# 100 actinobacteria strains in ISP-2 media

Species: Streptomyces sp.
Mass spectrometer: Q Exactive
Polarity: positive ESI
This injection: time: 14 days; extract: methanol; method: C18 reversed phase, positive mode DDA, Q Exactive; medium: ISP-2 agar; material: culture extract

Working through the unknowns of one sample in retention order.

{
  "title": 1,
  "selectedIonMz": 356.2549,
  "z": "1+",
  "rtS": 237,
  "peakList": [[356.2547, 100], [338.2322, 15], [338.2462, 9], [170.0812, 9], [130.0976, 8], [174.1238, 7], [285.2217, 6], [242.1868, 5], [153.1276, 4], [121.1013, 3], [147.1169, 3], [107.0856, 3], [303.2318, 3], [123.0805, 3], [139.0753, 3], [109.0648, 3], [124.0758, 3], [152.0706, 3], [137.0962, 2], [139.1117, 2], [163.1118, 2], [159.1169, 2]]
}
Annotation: By mass alone: 174.1238 C7H16N3O2+, 170.0812 C8H12NO3+, 163.1118 C11H15O+, 159.1169 C12H15+, 153.1276 C10H17O+, 152.0706 C8H10NO2+, 147.1169 C11H15+, 139.1117 C9H15O+, 137.0962 C9H13O+, 130.0976 C5H12N3O+, 124.0758 C7H10NO+, 123.0805 C8H11O+, 121.1013 C9H13+, 109.0648 C7H9O+, 107.0856 C8H11+.

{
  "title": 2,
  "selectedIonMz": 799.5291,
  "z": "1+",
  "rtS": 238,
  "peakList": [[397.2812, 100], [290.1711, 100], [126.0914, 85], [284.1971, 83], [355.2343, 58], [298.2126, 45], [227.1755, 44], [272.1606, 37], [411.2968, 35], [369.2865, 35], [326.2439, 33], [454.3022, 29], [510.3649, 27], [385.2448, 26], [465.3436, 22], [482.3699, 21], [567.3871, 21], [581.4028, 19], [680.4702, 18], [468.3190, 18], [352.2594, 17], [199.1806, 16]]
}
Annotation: By mass alone: 126.0914 C7H12NO+.

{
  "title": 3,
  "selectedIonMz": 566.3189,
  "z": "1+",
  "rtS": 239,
  "peakList": [[166.0864, 100, "C9H12NO2+"], [283.1291, 58, "C13H19N2O5+"], [483.2453, 11, "C22H35N4O8+"], [201.1234, 9, "C9H17N2O3+"], [183.1129, 9, "C9H15N2O2+"], [165.1024, 8, "C9H13N2O+"], [167.0897, 6], [284.1326, 5], [184.0970, 3]]
}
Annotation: C27H44N5O8+; most likely C27H40N4O8 as [M+NH4]+. No structure assigned. This scan alone may not settle the call. Estimated probability 0.87.
